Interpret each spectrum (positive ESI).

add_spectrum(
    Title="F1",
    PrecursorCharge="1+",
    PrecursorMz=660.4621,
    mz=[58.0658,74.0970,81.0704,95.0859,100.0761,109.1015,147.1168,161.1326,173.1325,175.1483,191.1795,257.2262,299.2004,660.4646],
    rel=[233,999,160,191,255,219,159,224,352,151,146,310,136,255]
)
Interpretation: Fragments with one fitting formula: 109.1015 C8H13+, 100.0761 C5H10NO+, 95.0859 C7H11+, 81.0704 C6H9+. Formula: undetermined. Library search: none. Observed at 11.7 min.

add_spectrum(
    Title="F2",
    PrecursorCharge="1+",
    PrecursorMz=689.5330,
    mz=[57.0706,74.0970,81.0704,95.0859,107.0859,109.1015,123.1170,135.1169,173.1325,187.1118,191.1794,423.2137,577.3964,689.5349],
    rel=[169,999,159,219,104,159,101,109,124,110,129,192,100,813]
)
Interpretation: Fragments with one fitting formula: 109.1015 C8H13+, 107.0859 C8H11+, 95.0859 C7H11+, 81.0704 C6H9+. Formula: undetermined. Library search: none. Observed at 11.7 min.

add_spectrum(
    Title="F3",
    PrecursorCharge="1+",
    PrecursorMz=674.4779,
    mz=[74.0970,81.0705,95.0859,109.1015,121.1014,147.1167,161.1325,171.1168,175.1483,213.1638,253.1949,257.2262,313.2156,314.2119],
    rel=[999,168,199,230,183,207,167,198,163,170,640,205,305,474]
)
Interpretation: Fragments with one fitting formula: 109.1015 C8H13+, 95.0859 C7H11+. Formula: undetermined. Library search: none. Observed at 11.7 min.

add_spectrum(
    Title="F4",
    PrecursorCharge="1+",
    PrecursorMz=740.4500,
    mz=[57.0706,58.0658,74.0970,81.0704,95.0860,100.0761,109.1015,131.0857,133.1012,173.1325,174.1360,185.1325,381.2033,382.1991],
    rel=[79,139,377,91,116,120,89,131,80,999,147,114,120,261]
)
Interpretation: Fragments with one fitting formula: 109.1015 C8H13+, 100.0761 C5H10NO+, 95.0860 C7H11+, 81.0704 C6H9+. Formula: undetermined. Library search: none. Observed at 11.7 min.

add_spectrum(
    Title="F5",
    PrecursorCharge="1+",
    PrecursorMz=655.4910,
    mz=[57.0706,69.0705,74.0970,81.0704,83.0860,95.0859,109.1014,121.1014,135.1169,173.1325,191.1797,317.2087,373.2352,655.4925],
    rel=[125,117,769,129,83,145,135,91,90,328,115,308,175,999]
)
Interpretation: Tentative composition C39H68NaO6+. The call may need more than this one scan. Confidence 0.53. Observed at 11.7 min.
Annotated peaks: 57.0706 C4H9+ | 69.0705 C5H9+ | 81.0704 C6H9+ | 83.0860 C6H11+ | 95.0859 C7H11+ | 109.1014 C8H13+ | 191.1797 C14H23+ | 317.2087 C18H30NaO3+ | 373.2352 C21H34NaO4+ | 655.4925 C39H68NaO6+ (precursor)

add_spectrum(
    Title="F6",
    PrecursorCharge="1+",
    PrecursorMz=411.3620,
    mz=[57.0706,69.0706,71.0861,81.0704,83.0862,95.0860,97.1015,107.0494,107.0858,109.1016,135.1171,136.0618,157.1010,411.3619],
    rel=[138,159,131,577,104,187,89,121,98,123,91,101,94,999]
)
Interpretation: C29H47O+; most likely C29H46O as [M+H]+. No structure assigned. Class: Steroids and steroid derivatives. Confidence 0.79. Observed at 11.8 min.
Annotated peaks: 57.0706 C4H9+ | 69.0706 C5H9+ | 71.0861 C5H11+ | 81.0704 C6H9+ | 83.0862 C6H11+ | 95.0860 C7H11+ | 97.1015 C7H13+ | 107.0494 C7H7O+ | 107.0858 C8H11+ | 109.1016 C8H13+ | 411.3619 C29H47O+ (precursor)
Chance of each structure: 0.32 Stigmasta-3,5-dien-7-one, CCC(CCC(C)C1CCC2C3C(=O)C=C4C=CCCC4(C)C3CCC12C)C(C)C as [M+H]+ | 0.06 CCC(CCC(C)C1CCC2C3C(=O)C=C4CC(O)CCC4(C)C3CCC12C)C(C)C as [M+H-H2O]+ | 0.04 Stigmasta-4,6-dien-3-one, CCC(CCC(C)C1CCC2C3C=CC4=CC(=O)CCC4(C)C3CCC12C)C(C)C as [M+H]+ | 0.58 something else

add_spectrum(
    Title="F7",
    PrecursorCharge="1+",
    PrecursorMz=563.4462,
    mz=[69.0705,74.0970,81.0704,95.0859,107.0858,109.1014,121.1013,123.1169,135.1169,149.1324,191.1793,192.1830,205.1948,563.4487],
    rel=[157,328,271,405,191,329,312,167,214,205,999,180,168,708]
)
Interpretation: Fragments with one fitting formula: 109.1014 C8H13+, 107.0858 C8H11+, 95.0859 C7H11+, 81.0704 C6H9+. Formula: undetermined. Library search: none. Observed at 11.8 min.

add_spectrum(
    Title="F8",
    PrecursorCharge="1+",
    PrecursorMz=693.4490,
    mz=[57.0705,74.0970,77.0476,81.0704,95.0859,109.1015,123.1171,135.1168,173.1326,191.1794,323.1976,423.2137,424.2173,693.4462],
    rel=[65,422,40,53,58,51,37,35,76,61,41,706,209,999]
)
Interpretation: Fragments with one fitting formula: 109.1015 C8H13+, 95.0859 C7H11+, 81.0704 C6H9+. Formula: undetermined. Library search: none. Observed at 11.8 min.

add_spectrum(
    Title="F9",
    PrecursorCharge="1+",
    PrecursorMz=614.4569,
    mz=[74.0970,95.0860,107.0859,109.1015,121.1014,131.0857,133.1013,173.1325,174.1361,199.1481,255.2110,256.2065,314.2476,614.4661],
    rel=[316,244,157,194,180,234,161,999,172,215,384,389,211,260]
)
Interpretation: Formula candidates: C41H60NO3+ (score 0.62, explains 85%). Under C41H60NO3+: main product ions: 314.2476 C21H32NO+, 256.2065 C18H26N+, 255.2110 C19H27+, 199.1481 C15H19+, 109.1015 C8H13+, 107.0859 C8H11+, 95.0860 C7H11+, 74.0970 C4H12N+. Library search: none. Observed at 11.8 min.

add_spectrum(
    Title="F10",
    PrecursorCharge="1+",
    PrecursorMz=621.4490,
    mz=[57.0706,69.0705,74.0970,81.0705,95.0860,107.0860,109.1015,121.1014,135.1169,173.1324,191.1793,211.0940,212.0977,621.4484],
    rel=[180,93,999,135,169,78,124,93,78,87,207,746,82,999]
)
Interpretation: Fragments with one fitting formula: 109.1015 C8H13+, 107.0860 C8H11+, 95.0860 C7H11+. Formula: undetermined. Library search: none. Observed at 11.8 min.

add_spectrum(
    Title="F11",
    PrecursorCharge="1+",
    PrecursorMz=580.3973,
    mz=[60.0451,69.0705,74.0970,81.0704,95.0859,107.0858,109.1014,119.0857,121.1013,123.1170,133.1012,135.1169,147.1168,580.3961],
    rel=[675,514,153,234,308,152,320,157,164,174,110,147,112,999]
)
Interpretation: Fragments with one fitting formula: 119.0857 C9H11+, 109.1014 C8H13+, 107.0858 C8H11+, 95.0859 C7H11+, 81.0704 C6H9+. Formula: undetermined. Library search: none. Observed at 11.8 min.

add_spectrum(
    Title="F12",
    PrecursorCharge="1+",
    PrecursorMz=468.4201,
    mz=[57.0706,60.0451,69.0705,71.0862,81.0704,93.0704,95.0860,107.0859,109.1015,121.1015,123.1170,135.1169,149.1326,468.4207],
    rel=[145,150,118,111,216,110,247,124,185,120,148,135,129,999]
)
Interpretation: Fragments with one fitting formula: 109.1015 C8H13+, 107.0859 C8H11+, 95.0860 C7H11+, 93.0704 C7H9+. Formula: undetermined. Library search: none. Observed at 11.8 min.

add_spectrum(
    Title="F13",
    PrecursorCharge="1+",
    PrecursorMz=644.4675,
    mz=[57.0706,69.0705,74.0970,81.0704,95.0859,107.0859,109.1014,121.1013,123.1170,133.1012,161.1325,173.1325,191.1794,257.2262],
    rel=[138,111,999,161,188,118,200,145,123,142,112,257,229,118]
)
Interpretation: Tentative composition C42H62NO4+. Confidence 0.59. Observed at 11.8 min.
Annotated peaks: 57.0706 C4H9+ | 69.0705 C5H9+ | 74.0970 C4H12N+ | 81.0704 C6H9+ | 95.0859 C7H11+ | 107.0859 C8H11+ | 109.1014 C8H13+ | 191.1794 C14H23+ | 257.2262 C19H29+

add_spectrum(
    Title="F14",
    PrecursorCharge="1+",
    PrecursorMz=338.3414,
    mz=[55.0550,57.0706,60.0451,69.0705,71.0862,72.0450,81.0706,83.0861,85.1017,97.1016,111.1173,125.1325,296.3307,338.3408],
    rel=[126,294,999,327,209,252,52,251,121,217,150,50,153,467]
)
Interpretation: C22H44NO+; most likely C22H43NO as [M+H]+. No structure assigned. Confidence 0.90. Observed at 11.8 min.
Annotated peaks: 55.0550 C4H7+ | 57.0706 C4H9+ | 60.0451 C2H6NO+ | 69.0705 C5H9+ | 71.0862 C5H11+ | 72.0450 C3H6NO+ | 81.0706 C6H9+ | 83.0861 C6H11+ | 85.1017 C6H13+ | 97.1016 C7H13+ | 111.1173 C8H15+ | 125.1325 C9H17+ | 296.3307 C20H42N+ (C2H2O lost) | 338.3408 C22H44NO+ (precursor)
Chance of each structure for C22H43NO [M+H]+: 0.28 N-[(E,7R,11R)-3,7,11,15-tetramethylhexadec-2-enyl]acetamide, CC(=O)NCC=C(C)CCCC(C)CCCC(C)CCCC(C)C | 0.08 CCCCCCCCC=CCCCCCCCCCCNC(C)=O (in silico) | 0.64 something else

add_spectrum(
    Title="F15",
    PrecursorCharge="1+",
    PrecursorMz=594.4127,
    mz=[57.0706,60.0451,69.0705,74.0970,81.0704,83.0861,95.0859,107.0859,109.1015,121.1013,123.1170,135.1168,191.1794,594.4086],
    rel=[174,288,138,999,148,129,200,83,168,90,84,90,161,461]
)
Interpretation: Fragments with one fitting formula: 109.1015 C8H13+, 107.0859 C8H11+, 95.0859 C7H11+, 83.0861 C6H11+, 81.0704 C6H9+. Formula: undetermined. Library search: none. Observed at 11.8 min.

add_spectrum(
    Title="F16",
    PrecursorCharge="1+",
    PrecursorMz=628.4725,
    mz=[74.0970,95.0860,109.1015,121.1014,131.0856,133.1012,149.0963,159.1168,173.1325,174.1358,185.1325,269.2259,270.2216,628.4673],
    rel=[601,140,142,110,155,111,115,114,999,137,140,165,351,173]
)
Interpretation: Fragments with one fitting formula: 149.0963 C10H13O+, 109.1015 C8H13+, 95.0860 C7H11+. Formula: undetermined. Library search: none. Observed at 11.8 min.

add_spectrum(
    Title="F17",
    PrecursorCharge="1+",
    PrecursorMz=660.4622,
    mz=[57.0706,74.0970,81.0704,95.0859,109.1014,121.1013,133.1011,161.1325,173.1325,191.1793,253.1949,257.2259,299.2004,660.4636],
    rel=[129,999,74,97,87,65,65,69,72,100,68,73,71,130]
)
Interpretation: Fragments with one fitting formula: 109.1014 C8H13+, 95.0859 C7H11+, 81.0704 C6H9+. Formula: undetermined. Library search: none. Observed at 11.8 min.

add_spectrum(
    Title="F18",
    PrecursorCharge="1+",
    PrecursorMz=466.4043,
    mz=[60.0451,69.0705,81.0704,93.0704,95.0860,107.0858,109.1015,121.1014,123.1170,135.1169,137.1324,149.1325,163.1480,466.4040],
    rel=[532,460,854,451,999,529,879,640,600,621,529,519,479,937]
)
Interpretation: Fragments with one fitting formula: 163.1480 C12H19+, 137.1324 C10H17+, 109.1015 C8H13+, 107.0858 C8H11+, 95.0860 C7H11+, 93.0704 C7H9+. Formula: undetermined. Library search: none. Observed at 11.8 min.

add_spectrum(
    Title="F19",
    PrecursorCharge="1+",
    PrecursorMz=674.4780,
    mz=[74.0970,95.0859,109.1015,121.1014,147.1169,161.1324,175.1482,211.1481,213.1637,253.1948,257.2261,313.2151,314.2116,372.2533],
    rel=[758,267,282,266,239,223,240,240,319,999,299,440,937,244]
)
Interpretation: Fragments with one fitting formula: 109.1015 C8H13+, 95.0859 C7H11+. Formula: undetermined. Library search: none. Observed at 11.8 min.

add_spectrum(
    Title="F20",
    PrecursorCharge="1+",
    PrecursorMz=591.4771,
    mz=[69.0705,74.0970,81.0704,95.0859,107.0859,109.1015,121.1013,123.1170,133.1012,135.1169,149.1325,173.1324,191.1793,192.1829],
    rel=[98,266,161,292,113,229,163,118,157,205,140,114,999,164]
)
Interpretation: Tentative composition C40H63O3+. Confidence 0.76. Observed at 11.8 min.
Annotated peaks: 69.0705 C5H9+ | 81.0704 C6H9+ | 95.0859 C7H11+ | 107.0859 C8H11+ | 109.1015 C8H13+ | 191.1793 C14H23+

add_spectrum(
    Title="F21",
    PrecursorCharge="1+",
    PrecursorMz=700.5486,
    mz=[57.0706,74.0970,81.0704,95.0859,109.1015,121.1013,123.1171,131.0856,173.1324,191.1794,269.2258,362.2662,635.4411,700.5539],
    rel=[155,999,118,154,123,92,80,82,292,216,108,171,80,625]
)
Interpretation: Fragments with one fitting formula: 109.1015 C8H13+, 95.0859 C7H11+, 81.0704 C6H9+. Formula: undetermined. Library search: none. Observed at 11.8 min.

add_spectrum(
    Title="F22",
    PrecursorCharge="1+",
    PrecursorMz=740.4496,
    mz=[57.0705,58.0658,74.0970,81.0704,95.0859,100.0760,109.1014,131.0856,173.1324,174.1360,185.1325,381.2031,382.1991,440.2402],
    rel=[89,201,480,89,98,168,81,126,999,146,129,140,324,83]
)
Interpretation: Fragments with one fitting formula: 109.1014 C8H13+, 100.0760 C5H10NO+, 95.0859 C7H11+, 81.0704 C6H9+. Formula: undetermined. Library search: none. Observed at 11.8 min.

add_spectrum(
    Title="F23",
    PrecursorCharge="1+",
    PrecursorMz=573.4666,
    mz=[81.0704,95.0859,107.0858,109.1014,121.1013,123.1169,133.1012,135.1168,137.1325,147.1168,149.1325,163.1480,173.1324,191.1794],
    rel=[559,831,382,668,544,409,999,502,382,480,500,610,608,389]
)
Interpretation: Tentative composition C40H61O2+. Confidence 0.63. Observed at 11.8 min.
Annotated peaks: 81.0704 C6H9+ | 95.0859 C7H11+ | 107.0858 C8H11+ | 109.1014 C8H13+ | 137.1325 C10H17+ | 163.1480 C12H19+ | 191.1794 C14H23+

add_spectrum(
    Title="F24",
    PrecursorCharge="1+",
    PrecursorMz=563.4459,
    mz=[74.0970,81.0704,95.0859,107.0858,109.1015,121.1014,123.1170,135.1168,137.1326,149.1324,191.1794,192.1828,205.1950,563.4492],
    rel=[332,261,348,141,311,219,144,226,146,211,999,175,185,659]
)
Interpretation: Tentative composition C38H59O3+. This ion alone may not settle the call. Confidence 0.55. Observed at 11.8 min.
Annotated peaks: 81.0704 C6H9+ | 95.0859 C7H11+ | 107.0858 C8H11+ | 109.1015 C8H13+ | 137.1326 C10H17+ | 191.1794 C14H23+ | 205.1950 C15H25+ | 563.4492 C38H59O3+ (precursor)

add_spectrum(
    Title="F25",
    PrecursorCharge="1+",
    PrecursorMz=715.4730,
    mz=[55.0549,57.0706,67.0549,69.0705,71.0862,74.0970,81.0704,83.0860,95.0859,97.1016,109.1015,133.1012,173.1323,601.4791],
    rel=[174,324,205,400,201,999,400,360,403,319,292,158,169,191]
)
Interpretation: Fragments with one fitting formula: 109.1015 C8H13+, 97.1016 C7H13+, 95.0859 C7H11+, 83.0860 C6H11+, 81.0704 C6H9+. Formula: undetermined. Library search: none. Observed at 11.9 min.

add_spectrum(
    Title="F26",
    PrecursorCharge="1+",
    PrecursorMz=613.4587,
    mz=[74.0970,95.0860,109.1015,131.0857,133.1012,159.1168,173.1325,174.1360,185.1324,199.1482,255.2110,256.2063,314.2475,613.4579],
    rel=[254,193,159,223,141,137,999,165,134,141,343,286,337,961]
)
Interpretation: C40H62NaO3+; most likely C40H62O3 as [M+Na]+. No structure assigned. This ion alone may not settle the call. Confidence 0.75. Observed at 11.9 min.
Annotated peaks: 95.0860 C7H11+ | 109.1015 C8H13+ | 199.1482 C15H19+ | 255.2110 C19H27+ | 613.4579 C40H62NaO3+ (precursor)

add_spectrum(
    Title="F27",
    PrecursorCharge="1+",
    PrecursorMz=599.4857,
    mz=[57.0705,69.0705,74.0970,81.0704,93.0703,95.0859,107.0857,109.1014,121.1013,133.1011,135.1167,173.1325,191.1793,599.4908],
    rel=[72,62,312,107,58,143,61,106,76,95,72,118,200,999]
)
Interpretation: Ion formula C38H64NO4+; adduct and structure open. The selected precursor is its M+1 isotope peak. Confidence 0.90. Observed at 11.9 min.

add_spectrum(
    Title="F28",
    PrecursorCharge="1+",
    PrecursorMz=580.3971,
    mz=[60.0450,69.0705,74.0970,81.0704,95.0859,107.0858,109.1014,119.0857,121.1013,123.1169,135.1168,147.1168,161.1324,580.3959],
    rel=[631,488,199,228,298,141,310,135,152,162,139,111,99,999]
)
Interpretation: Fragments with one fitting formula: 119.0857 C9H11+, 109.1014 C8H13+, 107.0858 C8H11+, 95.0859 C7H11+, 81.0704 C6H9+, 74.0970 C4H12N+. Formula: undetermined. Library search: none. Observed at 11.9 min.

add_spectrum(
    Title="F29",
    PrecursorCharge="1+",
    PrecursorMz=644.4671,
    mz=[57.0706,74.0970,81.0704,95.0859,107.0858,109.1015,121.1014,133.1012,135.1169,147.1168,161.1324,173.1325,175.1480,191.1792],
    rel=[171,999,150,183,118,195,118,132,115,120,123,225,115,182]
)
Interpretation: Tentative composition C42H62NO4+. Confidence 0.59. Observed at 11.9 min.
Annotated peaks: 57.0706 C4H9+ | 74.0970 C4H12N+ | 81.0704 C6H9+ | 95.0859 C7H11+ | 107.0858 C8H11+ | 109.1015 C8H13+ | 175.1480 C13H19+ | 191.1792 C14H23+

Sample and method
Source given for the study: environmental samples
MS platform: Q Exactive HF
Preparation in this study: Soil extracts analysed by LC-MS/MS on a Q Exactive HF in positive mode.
Sample metadata: setting: forest; material: forest soil; method: positive mode LC-MS/MS, Q Exactive HF
Title: Tuebingen Forest Soil Meta-Metabolome
Keywords: Soil, Meta-Metabolome
